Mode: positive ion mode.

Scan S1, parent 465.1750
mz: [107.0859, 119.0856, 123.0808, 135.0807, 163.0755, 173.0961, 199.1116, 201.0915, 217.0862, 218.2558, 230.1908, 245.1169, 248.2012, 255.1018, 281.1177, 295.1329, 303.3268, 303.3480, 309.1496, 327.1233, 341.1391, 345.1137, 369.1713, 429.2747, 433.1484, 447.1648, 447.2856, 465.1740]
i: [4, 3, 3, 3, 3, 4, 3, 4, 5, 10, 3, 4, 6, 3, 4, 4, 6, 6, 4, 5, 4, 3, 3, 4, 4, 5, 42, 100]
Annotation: Tentative composition C23H29O10+. This scan alone may not settle the call. Elutes at 504 s.

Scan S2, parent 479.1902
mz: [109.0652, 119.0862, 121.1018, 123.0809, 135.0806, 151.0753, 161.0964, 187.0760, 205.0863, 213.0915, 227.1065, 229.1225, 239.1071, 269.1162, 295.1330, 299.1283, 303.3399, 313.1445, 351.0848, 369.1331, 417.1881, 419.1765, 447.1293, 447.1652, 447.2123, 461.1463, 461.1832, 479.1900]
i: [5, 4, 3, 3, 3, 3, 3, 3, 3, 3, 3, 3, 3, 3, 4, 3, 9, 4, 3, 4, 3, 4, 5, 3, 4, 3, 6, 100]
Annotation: Tentative composition C24H31O10+. This scan alone may not settle the call. Elutes at 504 s.
Fragment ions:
- 109.0652 C7H9O+
- 119.0862 C9H11+
- 121.1018 C9H13+
- 123.0809 C8H11O+
- 135.0806 C9H11O+
- 151.0753 C9H11O2+
- 161.0964 C11H13O+
- 187.0760 C12H11O2+
- 205.0863 C12H13O3+
- 213.0915 C14H13O2+
- 227.1065 C15H15O2+
- 229.1225 C15H17O2+
- 239.1071 C16H15O2+
- 295.1330 C19H19O3+ (loss of C5H12O7)
- 299.1283 C18H19O4+ (loss of C6H12O6)
- 313.1445 C19H21O4+ (loss of C5H10O6)
- 369.1331 C21H21O6+ (loss of C3H10O4)
- 447.1652 C23H27O9+ (loss of CH4O)
- 461.1832 C24H29O9+ (loss of H2O)
- 479.1900 C24H31O10+ (precursor)

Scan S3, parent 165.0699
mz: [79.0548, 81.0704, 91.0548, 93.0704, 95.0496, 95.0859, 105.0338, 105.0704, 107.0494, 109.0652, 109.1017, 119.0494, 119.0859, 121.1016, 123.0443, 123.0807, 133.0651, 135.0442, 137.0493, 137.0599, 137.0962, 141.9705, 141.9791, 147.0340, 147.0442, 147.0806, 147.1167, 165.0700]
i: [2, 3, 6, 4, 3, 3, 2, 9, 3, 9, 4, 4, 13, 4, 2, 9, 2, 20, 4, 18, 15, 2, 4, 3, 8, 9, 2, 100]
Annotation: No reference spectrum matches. No confident formula. Fragments with one fitting formula: 91.0548 C7H7+. Elutes at 506 s.

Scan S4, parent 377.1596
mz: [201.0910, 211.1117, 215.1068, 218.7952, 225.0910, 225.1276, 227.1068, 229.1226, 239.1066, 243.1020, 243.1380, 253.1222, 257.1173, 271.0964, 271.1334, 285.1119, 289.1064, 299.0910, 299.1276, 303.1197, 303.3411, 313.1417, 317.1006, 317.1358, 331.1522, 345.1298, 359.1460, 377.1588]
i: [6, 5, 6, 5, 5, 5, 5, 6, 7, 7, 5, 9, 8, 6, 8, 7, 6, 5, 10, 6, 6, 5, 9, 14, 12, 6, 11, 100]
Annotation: Likely formula C20H24O7 ([M+H]+, ion C20H25O7+). Elutes at 506 s.
Fragment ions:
- 201.0910 C13H13O2+ (loss of C7H12O5)
- 211.1117 C15H15O+ (loss of C5H10O6)
- 215.1068 C14H15O2+ (loss of C6H10O5)
- 225.0910 C15H13O2+ (loss of C5H12O5)
- 225.1276 C16H17O+ (loss of C4H8O6)
- 227.1068 C15H15O2+ (loss of C5H10O5)
- 229.1226 C15H17O2+ (loss of C5H8O5)
- 239.1066 C16H15O2+ (loss of C4H10O5)
- 243.1020 C15H15O3+ (loss of C5H10O4)
- 243.1380 C16H19O2+ (loss of C4H6O5)
- 253.1222 C17H17O2+ (loss of C3H8O5)
- 257.1173 C16H17O3+ (loss of C4H8O4)
- 271.0964 C16H15O4+ (loss of C4H10O3)
- 271.1334 C17H19O3+ (loss of C3H6O4)
- 285.1119 C17H17O4+ (loss of C3H8O3)
- 299.1276 C18H19O4+ (loss of C2H6O3)
- 377.1588 C20H25O7+ (precursor)

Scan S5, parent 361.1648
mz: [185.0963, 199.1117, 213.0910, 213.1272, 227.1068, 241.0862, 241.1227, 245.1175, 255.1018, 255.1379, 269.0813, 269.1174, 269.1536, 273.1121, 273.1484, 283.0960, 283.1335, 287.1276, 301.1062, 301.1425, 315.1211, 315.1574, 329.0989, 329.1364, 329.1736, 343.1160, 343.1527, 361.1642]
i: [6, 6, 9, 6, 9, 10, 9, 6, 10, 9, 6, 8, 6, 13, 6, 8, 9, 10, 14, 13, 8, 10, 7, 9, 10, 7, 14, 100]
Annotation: Likely formula C20H24O6 ([M+H]+, ion C20H25O6+). Elutes at 507 s.
Fragment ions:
- 185.0963 C13H13O+ (loss of C7H12O5)
- 199.1117 C14H15O+ (loss of C6H10O5)
- 213.0910 C14H13O2+ (loss of C6H12O4)
- 213.1272 C15H17O+ (loss of C5H8O5)
- 227.1068 C15H15O2+ (loss of C5H10O4)
- 241.0862 C15H13O3+ (loss of C5H12O3)
- 241.1227 C16H17O2+ (loss of C4H8O4)
- 245.1175 C15H17O3+ (loss of C5H8O3)
- 255.1018 C16H15O3+ (loss of C4H10O3)
- 255.1379 C17H19O2+ (loss of C3H6O4)
- 269.1174 C17H17O3+ (loss of C3H8O3)
- 269.1536 C18H21O2+ (loss of C2H4O4)
- 273.1121 C16H17O4+ (loss of C4H8O2)
- 273.1484 C17H21O3+ (loss of C3H4O3)
- 283.1335 C18H19O3+ (loss of C2H6O3)
- 287.1276 C17H19O4+ (loss of C3H6O2)
- 361.1642 C20H25O6+ (precursor)

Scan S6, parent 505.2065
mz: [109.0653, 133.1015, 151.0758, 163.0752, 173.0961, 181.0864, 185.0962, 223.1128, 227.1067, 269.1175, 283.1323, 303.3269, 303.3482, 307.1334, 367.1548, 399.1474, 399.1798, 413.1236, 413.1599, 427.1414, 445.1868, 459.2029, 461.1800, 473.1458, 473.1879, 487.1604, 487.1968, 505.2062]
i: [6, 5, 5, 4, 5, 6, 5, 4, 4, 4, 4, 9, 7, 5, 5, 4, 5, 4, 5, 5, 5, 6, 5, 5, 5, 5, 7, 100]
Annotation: Tentative composition C26H33O10+. Elutes at 508 s.
Fragment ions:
- 109.0653 C7H9O+
- 133.1015 C10H13+
- 151.0758 C9H11O2+
- 163.0752 C10H11O2+
- 173.0961 C12H13O+
- 181.0864 C10H13O3+
- 185.0962 C13H13O+
- 223.1128 C16H15O+
- 227.1067 C15H15O2+
- 269.1175 C17H17O3+
- 307.1334 C20H19O3+ (loss of C6H14O7)
- 367.1548 C22H23O5+ (loss of C4H10O5)
- 399.1798 C23H27O6+ (loss of C3H6O4)
- 413.1599 C23H25O7+ (loss of C3H8O3)
- 445.1868 C24H29O8+ (loss of C2H4O2)
- 459.2029 C25H31O8+ (loss of CH2O2)
- 487.1968 C26H31O9+ (loss of H2O)
- 505.2062 C26H33O10+ (precursor)

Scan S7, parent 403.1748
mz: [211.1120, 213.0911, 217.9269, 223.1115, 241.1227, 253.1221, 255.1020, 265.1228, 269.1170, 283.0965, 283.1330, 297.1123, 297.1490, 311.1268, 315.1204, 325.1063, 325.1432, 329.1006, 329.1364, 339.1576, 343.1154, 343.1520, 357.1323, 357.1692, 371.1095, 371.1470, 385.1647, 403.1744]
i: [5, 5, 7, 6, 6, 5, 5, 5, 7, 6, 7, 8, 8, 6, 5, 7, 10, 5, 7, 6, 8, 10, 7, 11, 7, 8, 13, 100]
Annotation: Likely formula C22H26O7 ([M+H]+, ion C22H27O7+). Elutes at 509 s.
Fragment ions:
- 211.1120 C15H15O+ (loss of C7H12O6)
- 213.0911 C14H13O2+ (loss of C8H14O5)
- 223.1115 C16H15O+ (loss of C6H12O6)
- 241.1227 C16H17O2+ (loss of C6H10O5)
- 253.1221 C17H17O2+ (loss of C5H10O5)
- 255.1020 C16H15O3+ (loss of C6H12O4)
- 265.1228 C18H17O2+ (loss of C4H10O5)
- 269.1170 C17H17O3+ (loss of C5H10O4)
- 283.0965 C17H15O4+ (loss of C5H12O3)
- 283.1330 C18H19O3+ (loss of C4H8O4)
- 297.1123 C18H17O4+ (loss of C4H10O3)
- 297.1490 C19H21O3+ (loss of C3H6O4)
- 325.1432 C20H21O4+ (loss of C2H6O3)
- 385.1647 C22H25O6+ (loss of H2O)
- 403.1744 C22H27O7+ (precursor)

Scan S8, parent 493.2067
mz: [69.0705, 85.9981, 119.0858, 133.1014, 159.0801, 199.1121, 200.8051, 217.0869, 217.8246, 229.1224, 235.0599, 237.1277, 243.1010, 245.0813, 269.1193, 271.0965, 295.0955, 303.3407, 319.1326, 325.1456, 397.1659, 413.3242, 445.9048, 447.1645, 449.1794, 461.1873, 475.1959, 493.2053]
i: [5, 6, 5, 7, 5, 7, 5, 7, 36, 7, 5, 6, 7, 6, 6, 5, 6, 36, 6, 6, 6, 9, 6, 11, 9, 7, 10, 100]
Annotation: Tentative composition C25H33O10+. This scan alone may not settle the call. Elutes at 509 s.

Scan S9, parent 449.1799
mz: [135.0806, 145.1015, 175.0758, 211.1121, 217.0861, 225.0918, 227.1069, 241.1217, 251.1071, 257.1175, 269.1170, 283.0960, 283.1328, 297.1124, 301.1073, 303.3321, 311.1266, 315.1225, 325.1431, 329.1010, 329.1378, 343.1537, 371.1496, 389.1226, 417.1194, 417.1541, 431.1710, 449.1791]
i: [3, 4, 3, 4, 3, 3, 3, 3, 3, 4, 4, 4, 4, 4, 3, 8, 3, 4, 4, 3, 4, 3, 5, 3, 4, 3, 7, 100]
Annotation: Tentative composition C23H29O9+. This scan alone may not settle the call. Elutes at 510 s.
Fragment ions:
- 135.0806 C9H11O+
- 145.1015 C11H13+
- 175.0758 C11H11O2+
- 211.1121 C15H15O+
- 217.0861 C13H13O3+
- 225.0918 C15H13O2+
- 227.1069 C15H15O2+
- 251.1071 C17H15O2+ (loss of C6H14O7)
- 257.1175 C16H17O3+ (loss of C7H12O6)
- 269.1170 C17H17O3+ (loss of C6H12O6)
- 283.1328 C18H19O3+ (loss of C5H10O6)
- 297.1124 C18H17O4+ (loss of C5H12O5)
- 301.1073 C17H17O5+ (loss of C6H12O4)
- 315.1225 C18H19O5+ (loss of C5H10O4)
- 325.1431 C20H21O4+ (loss of C3H8O5)
- 343.1537 C20H23O5+ (loss of C3H6O4)
- 371.1496 C21H23O6+ (loss of C2H6O3)
- 389.1226 C20H21O8+ (loss of C3H8O)
- 417.1541 C22H25O8+ (loss of CH4O)
- 431.1710 C23H27O8+ (loss of H2O)
- 449.1791 C23H29O9+ (precursor)

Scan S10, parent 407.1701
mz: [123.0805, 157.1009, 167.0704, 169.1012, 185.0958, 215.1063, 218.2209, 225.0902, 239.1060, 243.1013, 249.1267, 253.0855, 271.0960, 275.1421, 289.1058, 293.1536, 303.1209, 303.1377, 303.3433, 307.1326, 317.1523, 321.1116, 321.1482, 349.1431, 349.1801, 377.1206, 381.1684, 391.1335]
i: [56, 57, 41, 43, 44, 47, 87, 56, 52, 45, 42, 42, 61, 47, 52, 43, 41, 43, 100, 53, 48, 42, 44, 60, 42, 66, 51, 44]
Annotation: Tentative composition C21H27O8+. Elutes at 510 s.

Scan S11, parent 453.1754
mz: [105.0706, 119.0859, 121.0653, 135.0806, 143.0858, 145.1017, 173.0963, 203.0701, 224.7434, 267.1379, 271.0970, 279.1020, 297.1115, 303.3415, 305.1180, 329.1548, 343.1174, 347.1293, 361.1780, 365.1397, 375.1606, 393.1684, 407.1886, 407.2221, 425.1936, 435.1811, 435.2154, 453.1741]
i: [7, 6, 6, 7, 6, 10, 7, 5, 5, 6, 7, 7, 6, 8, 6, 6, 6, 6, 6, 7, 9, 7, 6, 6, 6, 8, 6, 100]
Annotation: Tentative composition C22H29O10+. This scan alone may not settle the call. Elutes at 510 s.
Fragment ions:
- 105.0706 C8H9+
- 119.0859 C9H11+
- 121.0653 C8H9O+
- 135.0806 C9H11O+
- 143.0858 C11H11+
- 145.1017 C11H13+
- 173.0963 C12H13O+
- 203.0701 C12H11O3+
- 267.1379 C18H19O2+ (loss of C4H10O8)
- 271.0970 C16H15O4+ (loss of C6H14O6)
- 305.1180 C20H17O3+ (loss of C2H12O7)
- 343.1174 C19H19O6+ (loss of C3H10O4)
- 453.1741 C22H29O10+ (precursor)

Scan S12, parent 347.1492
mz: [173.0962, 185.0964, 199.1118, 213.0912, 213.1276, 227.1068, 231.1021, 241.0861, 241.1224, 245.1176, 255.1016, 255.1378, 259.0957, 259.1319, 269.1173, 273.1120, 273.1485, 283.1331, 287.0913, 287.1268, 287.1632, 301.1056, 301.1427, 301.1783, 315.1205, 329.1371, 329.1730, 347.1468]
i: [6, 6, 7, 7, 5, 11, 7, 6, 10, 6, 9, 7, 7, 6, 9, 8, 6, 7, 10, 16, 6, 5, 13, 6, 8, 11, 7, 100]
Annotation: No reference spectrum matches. No confident formula. Precursor loses CH2O2 + H2O to 283.1331, C2H2O3 to 273.1485, C6H10O5 to 185.0964. Elutes at 510 s.

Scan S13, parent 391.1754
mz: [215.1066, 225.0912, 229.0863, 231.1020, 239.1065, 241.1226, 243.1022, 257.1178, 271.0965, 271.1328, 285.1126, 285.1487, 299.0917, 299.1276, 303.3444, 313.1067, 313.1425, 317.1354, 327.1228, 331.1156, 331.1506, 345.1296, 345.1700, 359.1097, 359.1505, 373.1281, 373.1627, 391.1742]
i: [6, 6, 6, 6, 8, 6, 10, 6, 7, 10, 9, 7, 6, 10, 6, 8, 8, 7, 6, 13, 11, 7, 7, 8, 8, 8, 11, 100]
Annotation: Likely formula C21H26O7 ([M+H]+, ion C21H27O7+). Elutes at 511 s.
Possible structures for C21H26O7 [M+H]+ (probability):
- Salvinorin B, COC(=O)C1CC(O)C(=O)C2C1(C)CCC1C(=O)OC(c3ccoc3)CC12C: 46%
- COC1C(=O)C=C(C)C2CC3OC(=O)CC4C(C)C(=O)C5(O)OCC34C5C21C: 9%
- something else: 45%
Fragment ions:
- 215.1066 C14H15O2+ (loss of C7H12O5)
- 225.0912 C15H13O2+ (loss of C6H14O5)
- 229.0863 C14H13O3+ (loss of C7H14O4)
- 231.1020 C14H15O3+ (loss of C7H12O4)
- 239.1065 C16H15O2+ (loss of C5H12O5)
- 241.1226 C16H17O2+ (loss of C5H10O5)
- 243.1022 C15H15O3+ (loss of C6H12O4)
- 257.1178 C16H17O3+ (loss of C5H10O4)
- 271.0965 C16H15O4+ (loss of C5H12O3)
- 271.1328 C17H19O3+ (loss of C4H8O4)
- 285.1126 C17H17O4+ (loss of C4H10O3)
- 285.1487 C18H21O3+ (loss of C3H6O4)
- 299.1276 C18H19O4+ (loss of C3H8O3)
- 313.1067 C18H17O5+ (loss of C3H10O2)
- 327.1228 C19H19O5+ (loss of C2H8O2)
- 345.1700 C20H25O5+ (loss of CH2O2)
- 359.1505 C20H23O6+ (loss of CH4O)
- 391.1742 C21H27O7+ (precursor)

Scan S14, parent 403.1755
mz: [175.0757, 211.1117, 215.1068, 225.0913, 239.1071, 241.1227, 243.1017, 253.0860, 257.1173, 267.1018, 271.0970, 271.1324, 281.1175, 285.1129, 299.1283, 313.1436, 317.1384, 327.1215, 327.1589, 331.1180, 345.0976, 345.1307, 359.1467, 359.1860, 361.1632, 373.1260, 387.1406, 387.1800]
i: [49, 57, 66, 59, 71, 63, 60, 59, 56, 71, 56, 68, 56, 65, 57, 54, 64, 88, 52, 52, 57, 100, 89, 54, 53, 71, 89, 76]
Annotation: Tentative composition C22H27O7+. Elutes at 511 s.
Fragment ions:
- 175.0757 C11H11O2+
- 211.1117 C15H15O+ (loss of C7H12O6)
- 215.1068 C14H15O2+ (loss of C8H12O5)
- 225.0913 C15H13O2+ (loss of C7H14O5)
- 239.1071 C16H15O2+ (loss of C6H12O5)
- 241.1227 C16H17O2+ (loss of C6H10O5)
- 243.1017 C15H15O3+ (loss of C7H12O4)
- 253.0860 C16H13O3+ (loss of C6H14O4)
- 257.1173 C16H17O3+ (loss of C6H10O4)
- 267.1018 C17H15O3+ (loss of C5H12O4)
- 271.0970 C16H15O4+ (loss of C6H12O3)
- 281.1175 C18H17O3+ (loss of C4H10O4)
- 285.1129 C17H17O4+ (loss of C5H10O3)
- 299.1283 C18H19O4+ (loss of C4H8O3)
- 313.1436 C19H21O4+ (loss of C3H6O3)
- 317.1384 C18H21O5+ (loss of C4H6O2)
- 327.1589 C20H23O4+ (loss of C2H4O3)
- 331.1180 C18H19O6+ (loss of C4H8O)
- 345.0976 C18H17O7+ (loss of C4H10)
- 359.1860 C21H27O5+ (loss of CO2)

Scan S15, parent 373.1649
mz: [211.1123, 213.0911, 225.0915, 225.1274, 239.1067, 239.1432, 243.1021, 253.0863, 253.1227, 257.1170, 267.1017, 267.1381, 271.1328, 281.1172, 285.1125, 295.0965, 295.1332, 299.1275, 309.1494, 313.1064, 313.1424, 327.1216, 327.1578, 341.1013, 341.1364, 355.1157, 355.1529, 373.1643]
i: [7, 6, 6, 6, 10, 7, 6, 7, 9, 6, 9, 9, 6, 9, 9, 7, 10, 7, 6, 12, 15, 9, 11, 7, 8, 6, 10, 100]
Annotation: Tentative composition C21H25O6+. Elutes at 512 s.
Fragment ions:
- 211.1123 C15H15O+ (loss of C6H10O5)
- 213.0911 C14H13O2+ (loss of C7H12O4)
- 225.0915 C15H13O2+ (loss of C6H12O4)
- 225.1274 C16H17O+ (loss of C5H8O5)
- 239.1067 C16H15O2+ (loss of C5H10O4)
- 239.1432 C17H19O+ (loss of C4H6O5)
- 243.1021 C15H15O3+ (loss of C6H10O3)
- 253.0863 C16H13O3+ (loss of C5H12O3)
- 253.1227 C17H17O2+ (loss of C4H8O4)
- 257.1170 C16H17O3+ (loss of C5H8O3)
- 267.1017 C17H15O3+ (loss of C4H10O3)
- 267.1381 C18H19O2+ (loss of C3H6O4)
- 271.1328 C17H19O3+ (loss of C4H6O3)
- 281.1172 C18H17O3+ (loss of C3H8O3)
- 285.1125 C17H17O4+ (loss of C4H8O2)
- 295.0965 C18H15O4+ (loss of C3H10O2)
- 295.1332 C19H19O3+ (loss of C2H6O3)
- 299.1275 C18H19O4+ (loss of C3H6O2)
- 309.1494 C20H21O3+ (loss of CH2O2 + H2O)
- 373.1643 C21H25O6+ (precursor)

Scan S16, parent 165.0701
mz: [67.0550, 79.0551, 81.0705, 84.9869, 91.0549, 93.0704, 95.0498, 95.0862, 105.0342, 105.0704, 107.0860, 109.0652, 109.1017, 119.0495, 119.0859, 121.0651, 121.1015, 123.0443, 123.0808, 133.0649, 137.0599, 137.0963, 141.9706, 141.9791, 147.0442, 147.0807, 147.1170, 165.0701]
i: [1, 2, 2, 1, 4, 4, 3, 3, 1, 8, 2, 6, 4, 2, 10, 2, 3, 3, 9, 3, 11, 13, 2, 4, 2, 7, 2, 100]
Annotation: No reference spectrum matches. No confident formula. Fragments with one fitting formula: 91.0549 C7H7+. Elutes at 512 s.

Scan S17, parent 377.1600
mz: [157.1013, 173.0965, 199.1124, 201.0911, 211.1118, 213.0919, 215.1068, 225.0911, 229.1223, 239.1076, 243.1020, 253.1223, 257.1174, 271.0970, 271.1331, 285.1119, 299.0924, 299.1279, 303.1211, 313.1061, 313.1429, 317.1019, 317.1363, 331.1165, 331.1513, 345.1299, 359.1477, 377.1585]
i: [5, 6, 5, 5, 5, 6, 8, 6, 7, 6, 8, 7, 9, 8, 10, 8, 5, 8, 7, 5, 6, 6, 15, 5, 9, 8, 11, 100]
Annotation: Likely formula C20H24O7 ([M+H]+, ion C20H25O7+). Elutes at 512 s.
Fragment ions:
- 157.1013 C12H13+
- 173.0965 C12H13O+
- 199.1124 C14H15O+ (loss of C6H10O6)
- 201.0911 C13H13O2+ (loss of C7H12O5)
- 211.1118 C15H15O+ (loss of C5H10O6)
- 213.0919 C14H13O2+ (loss of C6H12O5)
- 215.1068 C14H15O2+ (loss of C6H10O5)
- 225.0911 C15H13O2+ (loss of C5H12O5)
- 229.1223 C15H17O2+ (loss of C5H8O5)
- 239.1076 C16H15O2+ (loss of C4H10O5)
- 243.1020 C15H15O3+ (loss of C5H10O4)
- 253.1223 C17H17O2+ (loss of C3H8O5)
- 257.1174 C16H17O3+ (loss of C4H8O4)
- 271.0970 C16H15O4+ (loss of C4H10O3)
- 271.1331 C17H19O3+ (loss of C3H6O4)
- 285.1119 C17H17O4+ (loss of C3H8O3)
- 299.0924 C17H15O5+ (loss of C3H10O2)
- 299.1279 C18H19O4+ (loss of C2H6O3)
- 317.1019 C17H17O6+ (loss of C3H8O)
- 377.1585 C20H25O7+ (precursor)

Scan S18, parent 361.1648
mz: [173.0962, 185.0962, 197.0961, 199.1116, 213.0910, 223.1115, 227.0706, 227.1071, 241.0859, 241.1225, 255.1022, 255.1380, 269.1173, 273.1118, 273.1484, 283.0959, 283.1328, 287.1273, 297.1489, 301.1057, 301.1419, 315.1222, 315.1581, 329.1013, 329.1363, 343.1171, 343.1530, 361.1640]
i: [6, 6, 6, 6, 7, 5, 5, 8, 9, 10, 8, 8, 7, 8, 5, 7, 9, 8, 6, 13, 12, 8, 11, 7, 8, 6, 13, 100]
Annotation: Likely formula C20H24O6 ([M+H]+, ion C20H25O6+). Elutes at 513 s.
Possible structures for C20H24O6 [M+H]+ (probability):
- COC(=O)C12C(=O)CCCC1CC(=O)C1=C2CCC2(C)C(=O)CCC12O: 22%
- C=C1CC23CC1(O)CCC2C12CCC(=O)C(C)(C(=O)O1)C2C3C(=O)OC: 4%
- C=C1CC23CC1(O)CCC2C12CC4OC4C(C)(C(=O)O1)C2C3C(=O)OC: 3%
- something else: 71%
Fragment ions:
- 173.0962 C12H13O+ (loss of C8H12O5)
- 185.0962 C13H13O+ (loss of C7H12O5)
- 197.0961 C14H13O+ (loss of C6H12O5)
- 199.1116 C14H15O+ (loss of C6H10O5)
- 213.0910 C14H13O2+ (loss of C6H12O4)
- 223.1115 C16H15O+ (loss of C4H10O5)
- 227.0706 C14H11O3+ (loss of C6H14O3)
- 227.1071 C15H15O2+ (loss of C5H10O4)
- 241.0859 C15H13O3+ (loss of C5H12O3)
- 241.1225 C16H17O2+ (loss of C4H8O4)
- 255.1022 C16H15O3+ (loss of C4H10O3)
- 255.1380 C17H19O2+ (loss of C3H6O4)
- 269.1173 C17H17O3+ (loss of C3H8O3)
- 273.1484 C17H21O3+ (loss of C3H4O3)
- 283.1328 C18H19O3+ (loss of C2H6O3)
- 297.1489 C19H21O3+ (loss of CH2O2 + H2O)
- 361.1640 C20H25O6+ (precursor)

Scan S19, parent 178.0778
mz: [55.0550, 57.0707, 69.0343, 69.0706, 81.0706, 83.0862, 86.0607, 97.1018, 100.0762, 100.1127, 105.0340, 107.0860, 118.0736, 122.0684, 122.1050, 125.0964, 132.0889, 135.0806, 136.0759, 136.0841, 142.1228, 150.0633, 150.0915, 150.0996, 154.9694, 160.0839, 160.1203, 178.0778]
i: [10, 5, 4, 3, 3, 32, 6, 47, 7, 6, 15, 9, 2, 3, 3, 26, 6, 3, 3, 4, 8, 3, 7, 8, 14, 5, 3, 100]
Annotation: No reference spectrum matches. No confident formula. Fragments with one fitting formula: 100.1127 C6H14N+, 100.0762 C5H10NO+. Elutes at 514 s.

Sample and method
Listed for the study as a whole: Synechococcus, environmental samples
Acquired on: Orbitrap QExactive HF
Preparation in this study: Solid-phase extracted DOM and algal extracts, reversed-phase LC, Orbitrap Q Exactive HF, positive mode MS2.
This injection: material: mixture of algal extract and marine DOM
Data set: DOM Interlab-LCMS 2021 - lab15
